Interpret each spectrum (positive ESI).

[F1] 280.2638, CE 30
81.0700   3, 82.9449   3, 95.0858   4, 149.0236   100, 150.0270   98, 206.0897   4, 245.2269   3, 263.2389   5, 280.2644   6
Ion formula probably C18H34NO+. This spectrum alone may not be enough to confirm it. Some main peaks are unassigned, so the spectrum may be mixed. The spectrum may be mixed. It comes off at 1.9 min.

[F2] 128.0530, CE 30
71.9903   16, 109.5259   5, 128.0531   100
The ion is C6H10NS+. May be an in-source fragment. It comes off at 0.5 min.
Annotated peaks: 71.9903 = C2H2NS+ loss of C4H8 | 128.0531 = precursor

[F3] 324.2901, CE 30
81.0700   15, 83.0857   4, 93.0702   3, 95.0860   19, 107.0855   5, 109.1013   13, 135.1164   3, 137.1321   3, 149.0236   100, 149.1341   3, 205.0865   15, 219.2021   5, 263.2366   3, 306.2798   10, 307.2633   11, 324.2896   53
The ion is C20H38NO2+. Some main peaks are unassigned, so the spectrum may be mixed. The spectrum may be mixed. It comes off at 1.7 min.

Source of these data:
Organism: Arabidopsis thaliana
MS platform: Thermo Q Exactive HF hybrid Orbitrap
Method: lipidomics, CSH C18, positive mode
Material: plant tissue
Study: Arabidopsis Nit1 knockout metabolomics
Accession: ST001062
